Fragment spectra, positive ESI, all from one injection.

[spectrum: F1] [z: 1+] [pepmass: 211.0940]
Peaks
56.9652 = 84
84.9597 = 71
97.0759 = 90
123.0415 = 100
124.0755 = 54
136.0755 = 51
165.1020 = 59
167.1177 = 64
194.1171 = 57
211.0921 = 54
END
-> By mass alone: 136.0755 C8H10NO+. Eluted at 1.9 min.

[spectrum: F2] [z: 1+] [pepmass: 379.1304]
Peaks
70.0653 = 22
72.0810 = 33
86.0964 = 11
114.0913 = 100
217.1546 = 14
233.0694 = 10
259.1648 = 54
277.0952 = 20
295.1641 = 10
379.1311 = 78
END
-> By mass alone: 114.0913 C6H12NO+, 86.0964 C5H12N+, 72.0810 C4H10N+, 70.0653 C4H8N+. Eluted at 2.0 min.

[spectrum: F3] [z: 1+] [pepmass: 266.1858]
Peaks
72.0810 = 73 C4H10N+
86.0964 = 26 C5H12N+
120.0806 = 68 C8H10N+
121.0841 = 14
128.1068 = 10 C7H14NO+
166.0862 = 13 C9H12NO2+
207.1489 = 22 C12H19N2O+ (loss of C2H5NO)
224.1757 = 11 C12H22N3O+ (loss of C2H2O)
248.1275 = 11
266.1857 = 100 C14H24N3O2+ (precursor)
END
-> Likely formula C14H20N2O2 ([M+NH4]+, ion C14H24N3O2+). A better scan would help confirm this. (p = 0.77). Eluted at 1.9 min.

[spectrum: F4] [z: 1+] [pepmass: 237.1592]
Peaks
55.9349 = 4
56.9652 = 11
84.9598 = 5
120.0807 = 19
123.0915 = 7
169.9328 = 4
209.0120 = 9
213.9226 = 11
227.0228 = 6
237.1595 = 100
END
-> Ion formula probably C13H21N2O2+. A better scan would help confirm this. Eluted at 2.0 min.

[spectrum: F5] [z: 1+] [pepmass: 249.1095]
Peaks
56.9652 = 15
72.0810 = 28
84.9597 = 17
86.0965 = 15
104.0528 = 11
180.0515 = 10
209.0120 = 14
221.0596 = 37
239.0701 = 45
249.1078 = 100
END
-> By mass alone: 86.0965 C5H12N+, 72.0810 C4H10N+. Eluted at 2.0 min.

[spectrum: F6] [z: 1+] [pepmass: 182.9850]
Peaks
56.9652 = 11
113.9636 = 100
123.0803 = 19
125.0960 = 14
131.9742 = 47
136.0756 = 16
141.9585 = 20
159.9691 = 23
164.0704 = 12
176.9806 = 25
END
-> Likely inorganic or metal-containing ion. A better scan would help confirm this. (p = 0.78). Eluted at 1.9 min.

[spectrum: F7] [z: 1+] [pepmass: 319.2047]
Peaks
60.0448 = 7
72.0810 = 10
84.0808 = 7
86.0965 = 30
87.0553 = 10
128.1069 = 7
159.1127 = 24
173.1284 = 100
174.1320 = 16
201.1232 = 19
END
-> By mass alone: 173.1284 C8H17N2O2+, 159.1127 C7H15N2O2+, 128.1069 C7H14NO+, 87.0553 C3H7N2O+, 86.0965 C5H12N+, 84.0808 C5H10N+, 72.0810 C4H10N+, 60.0448 C2H6NO+. Ranked ion formulas (unconfirmed): C15H31N2O3S+ (76% of fragment height). Eluted at 2.0 min.

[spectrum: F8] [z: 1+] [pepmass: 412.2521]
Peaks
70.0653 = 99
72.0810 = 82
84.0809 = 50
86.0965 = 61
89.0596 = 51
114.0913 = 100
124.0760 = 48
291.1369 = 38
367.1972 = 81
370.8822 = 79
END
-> By mass alone: 124.0760 C7H10NO+, 114.0913 C6H12NO+, 89.0596 C4H9O2+, 86.0965 C5H12N+, 84.0809 C5H10N+, 72.0810 C4H10N+, 70.0653 C4H8N+. Ranked ion formulas (unconfirmed): C18H38NO9+ (78% of fragment height). Eluted at 2.0 min.

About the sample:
Source: Homo sapiens
Acquired on: Q Exactive
Study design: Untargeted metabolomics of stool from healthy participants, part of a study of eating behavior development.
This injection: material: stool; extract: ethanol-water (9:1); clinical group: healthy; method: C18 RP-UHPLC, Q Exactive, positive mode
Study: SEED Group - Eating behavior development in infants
Keywords: Metabolomics
